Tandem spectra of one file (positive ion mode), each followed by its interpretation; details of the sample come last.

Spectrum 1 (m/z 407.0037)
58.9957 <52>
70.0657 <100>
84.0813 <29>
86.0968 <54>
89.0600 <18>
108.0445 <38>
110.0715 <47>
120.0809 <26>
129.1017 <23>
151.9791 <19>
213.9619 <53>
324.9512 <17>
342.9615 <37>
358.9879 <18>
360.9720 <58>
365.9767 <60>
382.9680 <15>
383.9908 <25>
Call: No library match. No confident formula. Small ions: 120.0809 C8H10N+, 110.0715 C5H8N3+, 108.0445 C6H6NO+, 89.0600 C4H9O2+, 86.0968 C5H12N+, 84.0813 C5H10N+, 70.0657 C4H8N+. Possible markers: 120.0809 (phenylalanine immonium), 110.0715 (histidine immonium), 89.0600 (polyethylene glycol unit). Retention 2.3 min.

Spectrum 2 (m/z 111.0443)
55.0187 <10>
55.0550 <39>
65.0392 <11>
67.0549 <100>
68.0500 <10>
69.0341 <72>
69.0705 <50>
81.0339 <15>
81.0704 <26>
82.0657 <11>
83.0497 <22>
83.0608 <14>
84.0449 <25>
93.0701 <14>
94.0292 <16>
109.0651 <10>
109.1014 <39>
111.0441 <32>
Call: Ion C6H7O2+, likely [M+H]+ of C6H6O2; structure open. Confidence 0.85. Retention 0.1 min.
Assigned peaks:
- 55.0187 C3H3O+ loss of C3H4O
- 55.0550 C4H7+ loss of C2O2
- 65.0392 C5H5+ loss of CH2O2
- 67.0549 C5H7+ loss of CO2
- 69.0341 C4H5O+ loss of C2H2O
- 81.0339 C5H5O+ loss of CH2O
- 83.0497 C5H7O+ loss of CO
- 111.0441 precursor
Possible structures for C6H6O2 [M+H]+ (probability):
- Hydroquinone, Oc1ccc(O)cc1 16%
- Catechol, Oc1ccccc1O 5%
- Resorcinol, Oc1cccc(O)c1 4%
- something else 75%

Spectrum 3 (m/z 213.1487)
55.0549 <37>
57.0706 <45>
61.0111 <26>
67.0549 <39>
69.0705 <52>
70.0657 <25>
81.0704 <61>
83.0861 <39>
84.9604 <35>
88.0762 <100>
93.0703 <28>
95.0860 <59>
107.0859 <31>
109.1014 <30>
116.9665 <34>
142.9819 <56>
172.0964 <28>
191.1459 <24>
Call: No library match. No confident formula. Small ions: 109.1014 C8H13+, 107.0859 C8H11+, 95.0860 C7H11+, 93.0703 C7H9+, 83.0861 C6H11+, 81.0704 C6H9+. Retention 2.0 min.

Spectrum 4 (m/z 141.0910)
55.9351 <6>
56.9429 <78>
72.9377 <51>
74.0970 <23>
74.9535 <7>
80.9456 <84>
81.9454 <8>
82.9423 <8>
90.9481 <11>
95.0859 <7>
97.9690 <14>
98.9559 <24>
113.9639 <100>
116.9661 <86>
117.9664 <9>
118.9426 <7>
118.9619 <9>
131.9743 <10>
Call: Reads as inorganic or metal-containing ion. Confidence 0.80. Retention 1.4 min.

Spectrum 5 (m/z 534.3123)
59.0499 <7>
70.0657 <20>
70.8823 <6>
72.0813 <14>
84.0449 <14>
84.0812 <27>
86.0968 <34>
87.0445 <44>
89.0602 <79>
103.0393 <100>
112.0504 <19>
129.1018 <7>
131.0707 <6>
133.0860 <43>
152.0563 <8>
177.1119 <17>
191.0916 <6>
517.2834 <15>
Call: Tentative composition C22H48NO13+. Confidence 0.54. Retention 2.3 min.
Assigned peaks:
- 59.0499 C3H7O+
- 87.0445 C4H7O2+
- 89.0602 C4H9O2+
- 103.0393 C4H7O3+
- 131.0707 C6H11O3+
- 133.0860 C6H13O3+
- 152.0563 C4H10NO5+
- 177.1119 C8H17O4+
- 191.0916 C8H15O5+

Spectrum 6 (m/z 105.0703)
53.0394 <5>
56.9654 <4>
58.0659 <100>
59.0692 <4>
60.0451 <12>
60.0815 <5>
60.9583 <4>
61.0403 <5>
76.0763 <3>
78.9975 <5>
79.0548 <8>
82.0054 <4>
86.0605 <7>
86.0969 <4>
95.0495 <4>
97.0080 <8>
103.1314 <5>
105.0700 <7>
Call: Tentative composition C8H9+. May be an in-source fragment. Much of the strong signal is not assigned to this ion. Retention 0.9 min.

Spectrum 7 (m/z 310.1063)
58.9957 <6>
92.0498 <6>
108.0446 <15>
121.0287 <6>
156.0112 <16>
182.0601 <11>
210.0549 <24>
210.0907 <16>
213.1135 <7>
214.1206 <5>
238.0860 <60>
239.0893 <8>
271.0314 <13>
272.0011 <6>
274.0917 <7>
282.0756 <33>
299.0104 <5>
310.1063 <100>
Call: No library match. Formula candidates: C10H20N3O6S+ 0.58; C18H16NO4+ 0.08. The first would be C10H19N3O6S as [M+H]+. Under C10H20N3O6S+: assigned ions: 282.0756 C8H16N3O6S+, 238.0860 C7H16N3O4S+, 210.0907 C6H16N3O3S+, 210.0549 C5H12N3O4S+, 182.0601 C4H12N3O3S+, 156.0112 C6H6NO2S+, 121.0287 C7H5O2+, 108.0446 C6H6NO+, 92.0498 C6H6N+, 58.9957 C2H3S+. Neutral losses: C2H4 to 282.0756. Retention 2.2 min.

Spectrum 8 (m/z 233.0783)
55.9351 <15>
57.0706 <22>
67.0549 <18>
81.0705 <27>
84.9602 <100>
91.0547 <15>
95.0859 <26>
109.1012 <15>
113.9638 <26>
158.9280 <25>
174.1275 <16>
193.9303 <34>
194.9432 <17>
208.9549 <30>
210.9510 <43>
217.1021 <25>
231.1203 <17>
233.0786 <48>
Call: Tentative composition C11H14NaO4+. This spectrum alone may not be enough to confirm it. Much of the strong signal is not assigned to this ion. Retention 1.5 min.

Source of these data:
Species: Mus musculus
Acquired on: Q Exactive
Method: C8 column, positive mode, Q Exactive
Run type: standard
Data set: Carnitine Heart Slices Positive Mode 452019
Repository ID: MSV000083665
